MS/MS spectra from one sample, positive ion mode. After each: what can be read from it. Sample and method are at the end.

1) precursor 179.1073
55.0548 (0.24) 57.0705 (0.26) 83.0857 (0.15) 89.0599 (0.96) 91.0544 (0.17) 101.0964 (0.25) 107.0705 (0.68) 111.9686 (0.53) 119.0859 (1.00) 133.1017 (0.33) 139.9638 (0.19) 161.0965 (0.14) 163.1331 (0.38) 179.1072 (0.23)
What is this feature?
Ion C11H15O2+, likely [M+H]+ of C11H14O2; structure open. Confidence 0.85. Elutes at 2.7 min.
Peak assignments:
- 55.0548 C4H7+ (loss of C7H8O2)
- 57.0705 C4H9+ (loss of C7H6O2)
- 83.0857 C6H11+ (loss of C5H4O2)
- 91.0544 C7H7+ (loss of C4H8O2)
- 119.0859 C9H11+ (loss of C2H4O2)
- 133.1017 C10H13+ (loss of CH2O2)
- 161.0965 C11H13O+ (loss of H2O)
- 179.1072 C11H15O2+ precursor

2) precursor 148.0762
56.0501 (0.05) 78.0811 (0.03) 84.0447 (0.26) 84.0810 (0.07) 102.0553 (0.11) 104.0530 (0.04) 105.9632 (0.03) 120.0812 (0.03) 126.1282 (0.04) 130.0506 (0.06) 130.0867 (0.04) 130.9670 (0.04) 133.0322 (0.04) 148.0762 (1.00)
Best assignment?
Ion formula probably C9H10NO+. Elutes at 2.7 min.

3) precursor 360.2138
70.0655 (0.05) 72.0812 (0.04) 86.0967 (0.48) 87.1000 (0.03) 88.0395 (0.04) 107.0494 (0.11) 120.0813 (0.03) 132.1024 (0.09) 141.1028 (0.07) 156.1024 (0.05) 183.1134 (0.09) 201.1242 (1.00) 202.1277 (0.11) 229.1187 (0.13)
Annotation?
[M+H]+ of C16H29N3O6; a weak lead is Asp-Leu-Ile, CCC(C)C(NC(=O)C(CC(C)C)NC(=O)C(N)CC(=O)O)C(=O)O or something close to it. Class: Polypeptides. Confidence 0.51. Elutes at 2.7 min.
Structure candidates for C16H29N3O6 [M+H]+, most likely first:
- Asp-Ile-Ile, CCC(C)C(NC(=O)C(NC(=O)C(N)CC(=O)O)C(C)CC)C(=O)O: 0.11
- Asp-Leu-Ile, CCC(C)C(NC(=O)C(CC(C)C)NC(=O)C(N)CC(=O)O)C(=O)O: 0.08
- Asp-Leu-Leu, CC(C)CC(NC(=O)C(CC(C)C)NC(=O)C(N)CC(=O)O)C(=O)O: 0.07
- Asp-Ile-Leu, CCC(C)C(NC(=O)C(N)CC(=O)O)C(=O)NC(CC(C)C)C(=O)O: 0.07
- other: 0.67
Peak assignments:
- 70.0655 C4H8N+
- 86.0967 C5H12N+
- 107.0494 C7H7O+
- 132.1024 C6H14NO2+
- 141.1028 C7H13N2O+
- 156.1024 C8H14NO2+
- 183.1134 C9H15N2O2+ (loss of C7H15NO4)
- 201.1242 C9H17N2O3+ (loss of C7H13NO3)
- 229.1187 C10H17N2O4+ (loss of C6H13NO2)

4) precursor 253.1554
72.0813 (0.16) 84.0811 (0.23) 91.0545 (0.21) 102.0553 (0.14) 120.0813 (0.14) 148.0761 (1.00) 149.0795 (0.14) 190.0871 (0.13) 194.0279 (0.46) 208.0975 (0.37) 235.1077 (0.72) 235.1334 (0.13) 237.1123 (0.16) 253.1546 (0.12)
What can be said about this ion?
Ion formula probably C13H21N2O3+. Confidence 0.59. Elutes at 2.7 min.
Peak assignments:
- 72.0813 C4H10N+ (loss of C9H11NO3)
- 84.0811 C5H10N+ (loss of C8H11NO3)
- 91.0545 C7H7+ (loss of C6H14N2O3)
- 102.0553 C4H8NO2+ (loss of C9H13NO)
- 120.0813 C8H10N+ (loss of C5H11NO3)
- 148.0761 C9H10NO+ (loss of C4H11NO2)
- 190.0871 C11H12NO2+ (loss of C2H9NO)
- 208.0975 C11H14NO3+ (loss of C2H7N)
- 253.1546 C13H21N2O3+ precursor

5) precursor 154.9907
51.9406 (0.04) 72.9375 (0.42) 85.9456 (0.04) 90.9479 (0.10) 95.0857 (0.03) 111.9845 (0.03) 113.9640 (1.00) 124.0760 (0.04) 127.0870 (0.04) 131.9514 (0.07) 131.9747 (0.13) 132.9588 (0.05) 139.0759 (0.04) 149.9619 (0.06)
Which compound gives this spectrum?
Reads as inorganic or metal-containing ion. Confidence 0.80. Elutes at 2.7 min.

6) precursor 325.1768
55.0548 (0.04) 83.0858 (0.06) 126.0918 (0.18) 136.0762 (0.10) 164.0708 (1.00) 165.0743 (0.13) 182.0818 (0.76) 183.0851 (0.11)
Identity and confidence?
Ion formula probably C16H25N2O5+. The call may need more than this one scan. Confidence 0.65. Elutes at 2.7 min.
Peak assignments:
- 83.0858 C6H11+
- 126.0918 C7H12NO+ (loss of C9H13NO4)
- 136.0762 C8H10NO+ (loss of C8H15NO4)
- 164.0708 C9H10NO2+ (loss of C7H15NO3)
- 182.0818 C9H12NO3+ (loss of C7H13NO2)

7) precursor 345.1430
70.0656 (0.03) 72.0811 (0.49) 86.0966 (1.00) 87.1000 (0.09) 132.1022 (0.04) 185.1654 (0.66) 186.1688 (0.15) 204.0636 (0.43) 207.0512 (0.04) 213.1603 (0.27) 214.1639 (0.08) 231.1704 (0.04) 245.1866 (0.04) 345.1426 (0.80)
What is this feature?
Fragments with one fitting formula: 86.0966 C5H12N+, 72.0811 C4H10N+. Formula: undetermined. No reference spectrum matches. Elutes at 2.7 min.

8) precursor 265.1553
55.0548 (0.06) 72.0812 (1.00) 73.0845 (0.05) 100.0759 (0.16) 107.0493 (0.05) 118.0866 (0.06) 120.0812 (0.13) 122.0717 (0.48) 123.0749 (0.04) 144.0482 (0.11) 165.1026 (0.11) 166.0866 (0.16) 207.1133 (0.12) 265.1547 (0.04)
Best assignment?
[M+H]+ of C14H20N2O3; a weak lead is Valylphenylalanine, CC(C)C(N)C(=O)NC(Cc1ccccc1)C(=O)O or something close to it. Class: Carboxylic acids and derivatives. Confidence 0.52. Elutes at 2.7 min.
Structure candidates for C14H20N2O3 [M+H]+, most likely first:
- Valylphenylalanine, CC(C)C(N)C(=O)NC(Cc1ccccc1)C(=O)O: 0.10
- other: 0.90
Peak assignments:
- 55.0548 C4H7+
- 72.0812 C4H10N+ (loss of C10H11NO3)
- 100.0759 C5H10NO+ (loss of C9H11NO2)
- 107.0493 C7H7O+ (loss of C7H14N2O2)
- 118.0866 C5H12NO2+ (loss of C9H9NO)
- 120.0812 C8H10N+ (loss of C6H11NO3)
- 165.1026 C9H13N2O+ (loss of C5H8O2)
- 166.0866 C9H12NO2+ (loss of C5H9NO)
- 207.1133 C11H15N2O2+ (loss of C3H6O)
- 265.1547 C14H21N2O3+ precursor

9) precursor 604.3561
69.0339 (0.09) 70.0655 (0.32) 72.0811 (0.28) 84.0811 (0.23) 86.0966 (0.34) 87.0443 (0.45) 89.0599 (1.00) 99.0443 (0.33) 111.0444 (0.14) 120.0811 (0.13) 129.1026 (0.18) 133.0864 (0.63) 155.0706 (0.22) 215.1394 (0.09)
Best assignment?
Ion formula probably C26H54NO14+. Confidence 0.81. Elutes at 2.7 min.
Peak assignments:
- 69.0339 C4H5O+
- 87.0443 C4H7O2+
- 89.0599 C4H9O2+
- 99.0443 C5H7O2+
- 111.0444 C6H7O2+
- 133.0864 C6H13O3+
- 155.0706 C8H11O3+

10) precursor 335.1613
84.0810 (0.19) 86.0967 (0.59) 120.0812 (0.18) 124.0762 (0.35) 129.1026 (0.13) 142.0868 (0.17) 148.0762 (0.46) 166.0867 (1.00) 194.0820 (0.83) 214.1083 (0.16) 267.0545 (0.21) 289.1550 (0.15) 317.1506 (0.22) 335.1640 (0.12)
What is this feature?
Ion C17H23N2O5+, likely [M+H]+ of C17H22N2O5; structure open. Confidence 0.73. Elutes at 2.7 min.
Peak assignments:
- 84.0810 C5H10N+
- 86.0967 C5H12N+
- 120.0812 C8H10N+
- 124.0762 C7H10NO+
- 129.1026 C6H13N2O+
- 142.0868 C7H12NO2+ (loss of C10H11NO3)
- 148.0762 C9H10NO+ (loss of C8H13NO4)
- 166.0867 C9H12NO2+ (loss of C8H11NO3)
- 194.0820 C10H12NO3+ (loss of C7H11NO2)
- 214.1083 C10H16NO4+ (loss of C7H7NO)
- 289.1550 C16H21N2O3+ (loss of CH2O2)
- 317.1506 C17H21N2O4+ (loss of H2O)
- 335.1640 C17H23N2O5+ precursor

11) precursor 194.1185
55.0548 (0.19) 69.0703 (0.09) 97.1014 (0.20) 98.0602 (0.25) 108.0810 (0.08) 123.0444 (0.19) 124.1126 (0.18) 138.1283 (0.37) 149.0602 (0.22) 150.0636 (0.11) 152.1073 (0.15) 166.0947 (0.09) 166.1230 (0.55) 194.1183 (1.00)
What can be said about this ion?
Ion formula probably C11H16NO2+. Confidence 0.59. Elutes at 2.7 min.
Peak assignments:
- 55.0548 C4H7+ (loss of C7H9NO2)
- 69.0703 C5H9+ (loss of C6H7NO2)
- 97.1014 C7H13+ (loss of C4H3NO2)
- 98.0602 C5H8NO+ (loss of C6H8O)
- 108.0810 C7H10N+ (loss of C4H6O2)
- 123.0444 C7H7O2+ (loss of C4H9N)
- 124.1126 C8H14N+ (loss of C3H2O2)
- 138.1283 C9H16N+ (loss of C2O2)
- 149.0602 C9H9O2+ (loss of C2H7N)
- 152.1073 C9H14NO+ (loss of C2H2O)
- 166.1230 C10H16NO+ (loss of CO)
- 194.1183 C11H16NO2+ precursor

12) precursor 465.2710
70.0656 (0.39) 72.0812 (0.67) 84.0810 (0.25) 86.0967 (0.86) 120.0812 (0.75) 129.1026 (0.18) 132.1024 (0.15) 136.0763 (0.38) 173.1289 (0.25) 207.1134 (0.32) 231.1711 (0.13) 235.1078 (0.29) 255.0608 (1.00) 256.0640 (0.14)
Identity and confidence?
Ion formula probably C23H37N4O6+. Confidence 0.61. Elutes at 2.7 min.
Peak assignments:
- 70.0656 C4H8N+
- 72.0812 C4H10N+
- 84.0810 C5H10N+
- 86.0967 C5H12N+
- 120.0812 C8H10N+
- 129.1026 C6H13N2O+
- 132.1024 C6H14NO2+
- 136.0763 C8H10NO+
- 173.1289 C8H17N2O2+
- 207.1134 C11H15N2O2+
- 231.1711 C11H23N2O3+
- 235.1078 C12H15N2O3+
- 255.0608 C10H11N2O6+

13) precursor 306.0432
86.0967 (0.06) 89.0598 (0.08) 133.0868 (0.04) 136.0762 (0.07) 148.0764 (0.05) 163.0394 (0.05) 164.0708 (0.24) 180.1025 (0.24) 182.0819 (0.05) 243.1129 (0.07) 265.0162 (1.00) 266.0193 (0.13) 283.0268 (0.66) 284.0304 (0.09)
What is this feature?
Fragments with one fitting formula: 136.0762 C8H10NO+, 89.0598 C4H9O2+, 86.0967 C5H12N+. Formula: undetermined. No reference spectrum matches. Elutes at 2.8 min.

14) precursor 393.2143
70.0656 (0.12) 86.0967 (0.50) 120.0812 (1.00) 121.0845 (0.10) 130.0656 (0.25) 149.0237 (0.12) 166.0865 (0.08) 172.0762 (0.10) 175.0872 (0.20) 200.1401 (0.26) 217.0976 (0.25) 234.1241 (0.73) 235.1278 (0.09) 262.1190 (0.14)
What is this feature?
[M+H]+ of C19H28N4O5; a weak lead is Asn-Phe-Leu, CC(C)CC(NC(=O)C(Cc1ccccc1)NC(=O)C(N)CC(N)=O)C(=O)O or something close to it. Class: Polypeptides. Confidence 0.52. Elutes at 2.8 min.
Structure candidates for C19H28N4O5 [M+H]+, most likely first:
- Asn-Phe-Leu, CC(C)CC(NC(=O)C(Cc1ccccc1)NC(=O)C(N)CC(N)=O)C(=O)O: 0.32
- Asn-Phe-Ile, CCC(C)C(NC(=O)C(Cc1ccccc1)NC(=O)C(N)CC(N)=O)C(=O)O: 0.09
- other: 0.59
Peak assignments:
- 70.0656 C4H8N+
- 86.0967 C5H12N+
- 120.0812 C8H10N+
- 130.0656 C9H8N+
- 149.0237 C8H5O3+
- 166.0865 C9H12NO2+
- 172.0762 C11H10NO+
- 175.0872 C10H11N2O+
- 200.1401 C9H18N3O2+ (loss of C10H11NO3)
- 217.0976 C12H13N2O2+ (loss of C7H16N2O3)
- 234.1241 C12H16N3O2+ (loss of C7H13NO3)
- 262.1190 C13H16N3O3+ (loss of C6H13NO2)

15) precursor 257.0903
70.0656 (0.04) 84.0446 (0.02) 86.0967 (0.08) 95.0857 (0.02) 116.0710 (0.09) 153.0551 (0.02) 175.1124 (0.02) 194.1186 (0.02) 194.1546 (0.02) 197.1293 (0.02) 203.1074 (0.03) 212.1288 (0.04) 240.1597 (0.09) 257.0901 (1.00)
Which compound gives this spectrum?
The ion is C12H14N2NaO3+. Another ion of the same compound would help confirm this. Elutes at 2.8 min.

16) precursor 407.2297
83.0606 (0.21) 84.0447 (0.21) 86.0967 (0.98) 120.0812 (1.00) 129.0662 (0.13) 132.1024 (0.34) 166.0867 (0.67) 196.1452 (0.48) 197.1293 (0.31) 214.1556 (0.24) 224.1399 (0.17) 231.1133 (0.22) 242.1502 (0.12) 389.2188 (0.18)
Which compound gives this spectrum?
[M+H]+ of C20H30N4O5; a weak lead is Gln-Ile-Phe, CCC(C)C(NC(=O)C(N)CCC(N)=O)C(=O)NC(Cc1ccccc1)C(=O)O or something close to it. Class: Polypeptides. Confidence 0.52. Elutes at 2.8 min.
Structure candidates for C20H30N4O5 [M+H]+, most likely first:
- Gln-Ile-Phe, CCC(C)C(NC(=O)C(N)CCC(N)=O)C(=O)NC(Cc1ccccc1)C(=O)O: 0.26
- Gln-Leu-Phe, CC(C)CC(NC(=O)C(N)CCC(N)=O)C(=O)NC(Cc1ccccc1)C(=O)O: 0.08
- other: 0.66
Peak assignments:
- 83.0606 C4H7N2+
- 84.0447 C4H6NO+
- 86.0967 C5H12N+
- 120.0812 C8H10N+
- 129.0662 C5H9N2O2+
- 132.1024 C6H14NO2+
- 166.0867 C9H12NO2+
- 196.1452 C10H18N3O+
- 197.1293 C10H17N2O2+
- 214.1556 C10H20N3O2+ (loss of C10H11NO3)
- 224.1399 C11H18N3O2+ (loss of C9H13NO3)
- 231.1133 C13H15N2O2+ (loss of C7H16N2O3)
- 242.1502 C11H20N3O3+ (loss of C9H11NO2)
- 389.2188 C20H29N4O4+ (loss of H2O)

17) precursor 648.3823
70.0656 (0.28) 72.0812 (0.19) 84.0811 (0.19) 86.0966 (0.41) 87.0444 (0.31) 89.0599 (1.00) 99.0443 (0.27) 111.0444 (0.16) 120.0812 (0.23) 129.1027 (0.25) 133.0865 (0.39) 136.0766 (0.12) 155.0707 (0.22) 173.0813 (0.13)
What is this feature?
Ion formula probably C28H58NO15+. Confidence 0.88. Elutes at 2.8 min.
Peak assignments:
- 87.0444 C4H7O2+
- 89.0599 C4H9O2+
- 99.0443 C5H7O2+
- 111.0444 C6H7O2+
- 133.0865 C6H13O3+
- 155.0707 C8H11O3+
- 173.0813 C8H13O4+

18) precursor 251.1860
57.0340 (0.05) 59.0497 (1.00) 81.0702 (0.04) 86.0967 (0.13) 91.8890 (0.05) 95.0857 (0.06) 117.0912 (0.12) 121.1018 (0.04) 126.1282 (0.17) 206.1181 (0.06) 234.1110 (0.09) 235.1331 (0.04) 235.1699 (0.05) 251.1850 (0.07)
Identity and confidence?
Fragments with one fitting formula: 126.1282 C8H16N+, 117.0912 C6H13O2+, 86.0967 C5H12N+, 59.0497 C3H7O+. Formula: undetermined. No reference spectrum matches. Elutes at 2.8 min.

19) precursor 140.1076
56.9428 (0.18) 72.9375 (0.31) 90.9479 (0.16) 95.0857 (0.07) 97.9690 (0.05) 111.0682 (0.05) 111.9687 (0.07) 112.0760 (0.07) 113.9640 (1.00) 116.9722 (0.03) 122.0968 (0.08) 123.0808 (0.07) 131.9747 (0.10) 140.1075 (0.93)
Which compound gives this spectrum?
Ion formula probably C8H14NO+. Another ion of the same compound would help confirm this. Much of the strong signal is not assigned to this ion. Elutes at 2.8 min.

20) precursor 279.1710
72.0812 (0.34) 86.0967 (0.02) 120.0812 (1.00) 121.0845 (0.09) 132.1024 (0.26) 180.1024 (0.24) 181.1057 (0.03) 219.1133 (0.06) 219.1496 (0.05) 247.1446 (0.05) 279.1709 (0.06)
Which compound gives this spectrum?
Ion C15H23N2O3+, likely [M+H]+ of C15H22N2O3; structure open. Class: Carboxylic acids and derivatives. Confidence 0.99. Elutes at 2.8 min.
Structure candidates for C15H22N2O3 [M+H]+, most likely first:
- COC(=O)C(Cc1ccccc1)NC(=O)C(N)C(C)C: 0.20
- other: 0.80
Peak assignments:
- 72.0812 C4H10N+
- 120.0812 C8H10N+ (loss of C7H13NO3)
- 132.1024 C6H14NO2+ (loss of C9H9NO)
- 180.1024 C10H14NO2+ (loss of C5H9NO)
- 219.1133 C12H15N2O2+ (loss of C3H8O)
- 219.1496 C13H19N2O+ (loss of C2H4O2)
- 247.1446 C14H19N2O2+ (loss of CH4O)
- 279.1709 C15H23N2O3+ precursor

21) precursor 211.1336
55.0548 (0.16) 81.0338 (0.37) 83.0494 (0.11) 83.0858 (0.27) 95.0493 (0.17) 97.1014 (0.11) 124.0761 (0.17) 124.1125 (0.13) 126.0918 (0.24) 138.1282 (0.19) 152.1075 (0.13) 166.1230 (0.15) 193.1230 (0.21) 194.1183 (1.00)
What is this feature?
Ion C12H19O3+, likely [M+H]+ of C12H18O3; structure open. Much of the strong signal is not assigned to this ion. Elutes at 2.8 min.

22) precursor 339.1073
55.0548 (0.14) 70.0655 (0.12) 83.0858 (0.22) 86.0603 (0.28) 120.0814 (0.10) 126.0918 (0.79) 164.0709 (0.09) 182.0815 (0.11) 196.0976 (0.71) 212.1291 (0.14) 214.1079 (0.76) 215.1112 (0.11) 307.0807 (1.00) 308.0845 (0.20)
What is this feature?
Ion C15H16N4NaO4+, likely [M+Na]+ of C15H16N4O4; structure open. Class: Pteridines and derivatives. Another ion of the same compound would help confirm this. Confidence 0.90. Elutes at 2.8 min.
Peak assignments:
- 55.0548 C4H7+
- 70.0655 C4H8N+
- 83.0858 C6H11+
- 86.0603 C4H8NO+
- 120.0814 C8H10N+
- 126.0918 C7H12NO+
- 164.0709 C9H10NO2+ (loss of C6H6N3NaO2)
- 182.0815 C9H12NO3+ (loss of C6H4N3NaO)
- 196.0976 C10H14NO3+ (loss of C5H2N3NaO)
- 307.0807 C14H12N4NaO3+ (loss of CH4O)

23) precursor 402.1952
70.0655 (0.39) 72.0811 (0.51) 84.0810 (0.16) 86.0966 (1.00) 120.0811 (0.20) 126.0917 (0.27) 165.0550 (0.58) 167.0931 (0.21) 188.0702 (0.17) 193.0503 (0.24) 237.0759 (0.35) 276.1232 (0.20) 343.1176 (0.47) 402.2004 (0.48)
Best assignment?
Fragments with one fitting formula: 167.0931 C7H11N4O+, 126.0917 C7H12NO+, 120.0811 C8H10N+, 86.0966 C5H12N+, 84.0810 C5H10N+, 72.0811 C4H10N+, 70.0655 C4H8N+. Formula: undetermined. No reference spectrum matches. Elutes at 2.8 min.

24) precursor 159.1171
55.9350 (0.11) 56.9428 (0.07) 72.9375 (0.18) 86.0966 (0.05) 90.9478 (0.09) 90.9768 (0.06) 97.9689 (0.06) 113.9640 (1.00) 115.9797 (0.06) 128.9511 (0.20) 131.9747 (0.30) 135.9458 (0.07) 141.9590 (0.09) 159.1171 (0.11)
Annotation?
The ion is C12H15+. May be an in-source fragment. Much of the strong signal is not assigned to this ion. Elutes at 2.8 min.

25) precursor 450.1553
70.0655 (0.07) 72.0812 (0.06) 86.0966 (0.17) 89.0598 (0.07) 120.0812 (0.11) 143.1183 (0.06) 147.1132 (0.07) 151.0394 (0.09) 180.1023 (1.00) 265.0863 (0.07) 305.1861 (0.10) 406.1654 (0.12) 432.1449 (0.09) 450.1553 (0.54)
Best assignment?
Ion C25H24NO7+, likely [M+H]+ of C25H23NO7; structure open. Confidence 0.77. Elutes at 2.9 min.
Peak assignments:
- 70.0655 C4H8N+
- 72.0812 C4H10N+
- 86.0966 C5H12N+
- 120.0812 C8H10N+
- 151.0394 C8H7O3+
- 180.1023 C10H14NO2+
- 265.0863 C17H13O3+ (loss of C8H11NO4)
- 406.1654 C24H24NO5+ (loss of CO2)
- 432.1449 C25H22NO6+ (loss of H2O)
- 450.1553 C25H24NO7+ precursor

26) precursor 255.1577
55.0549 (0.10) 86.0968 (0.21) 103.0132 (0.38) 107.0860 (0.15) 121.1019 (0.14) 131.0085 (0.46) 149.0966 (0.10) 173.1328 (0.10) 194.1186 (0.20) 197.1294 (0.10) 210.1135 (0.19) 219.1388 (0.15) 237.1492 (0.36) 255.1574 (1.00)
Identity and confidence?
Fragments with one fitting formula: 149.0966 C10H13O+, 107.0860 C8H11+, 86.0968 C5H12N+, 55.0549 C4H7+. Formula: undetermined. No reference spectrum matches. Elutes at 2.9 min.

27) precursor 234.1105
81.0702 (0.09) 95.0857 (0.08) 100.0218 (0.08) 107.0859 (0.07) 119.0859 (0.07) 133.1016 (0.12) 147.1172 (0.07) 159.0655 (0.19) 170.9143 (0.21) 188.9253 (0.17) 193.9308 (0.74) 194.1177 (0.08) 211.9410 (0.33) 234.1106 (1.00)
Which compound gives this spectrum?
The ion is C11H17NNaO3+. Another ion of the same compound would help confirm this. Much of the strong signal is not assigned to this ion. Elutes at 2.9 min.

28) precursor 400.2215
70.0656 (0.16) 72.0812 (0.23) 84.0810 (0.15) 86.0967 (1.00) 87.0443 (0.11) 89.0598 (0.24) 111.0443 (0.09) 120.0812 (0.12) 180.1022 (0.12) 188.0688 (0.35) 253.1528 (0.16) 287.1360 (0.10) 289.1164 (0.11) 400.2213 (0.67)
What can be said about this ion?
Ion C20H31N3NaO4+, likely [M+Na]+ of C20H31N3O4; structure open. Another ion of the same compound would help confirm this. Confidence 0.78. Elutes at 2.9 min.
Peak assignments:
- 70.0656 C4H8N+
- 72.0812 C4H10N+
- 84.0810 C5H10N+
- 86.0967 C5H12N+
- 87.0443 C4H7O2+
- 111.0443 C6H7O2+
- 120.0812 C8H10N+
- 180.1022 C10H14NO2+
- 188.0688 C9H11NNaO2+
- 253.1528 C11H22N2NaO3+ (loss of C9H9NO)
- 289.1164 C13H18N2NaO4+ (loss of C7H13N)
- 400.2213 C20H31N3NaO4+ precursor

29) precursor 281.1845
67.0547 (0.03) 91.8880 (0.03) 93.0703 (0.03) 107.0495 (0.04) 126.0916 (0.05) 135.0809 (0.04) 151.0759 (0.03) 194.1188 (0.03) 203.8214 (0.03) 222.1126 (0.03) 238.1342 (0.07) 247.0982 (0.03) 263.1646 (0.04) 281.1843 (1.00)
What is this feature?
Ion C13H26N2NaO3+, likely [M+Na]+ of C13H26N2O3; structure open. Class: Carboxylic acids and derivatives. Another ion of the same compound would help confirm this. Confidence 0.86. Elutes at 2.9 min.
Peak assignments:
- 67.0547 C5H7+
- 93.0703 C7H9+ (loss of C6H17N2NaO3)
- 107.0495 C7H7O+ (loss of C6H19N2NaO2)
- 126.0916 C7H12NO+ (loss of C6H14NNaO2)
- 135.0809 C9H11O+ (loss of C4H15N2NaO2)
- 151.0759 C9H11O2+ (loss of C4H15N2NaO)
- 194.1188 C11H16NO2+ (loss of C2H10NNaO)
- 281.1843 C13H26N2NaO3+ precursor

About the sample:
Species: Homo sapiens
Instrument: Q Exactive
Study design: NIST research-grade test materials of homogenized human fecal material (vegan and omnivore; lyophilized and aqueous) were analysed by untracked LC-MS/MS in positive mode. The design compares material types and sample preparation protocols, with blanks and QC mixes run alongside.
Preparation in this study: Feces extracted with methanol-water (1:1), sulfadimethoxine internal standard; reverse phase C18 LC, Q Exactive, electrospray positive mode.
Treatment: omnivore diet
Material form: aqueous
Extract: methanol-water (1:1)
Method: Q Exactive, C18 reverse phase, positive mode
Material: feces
Project: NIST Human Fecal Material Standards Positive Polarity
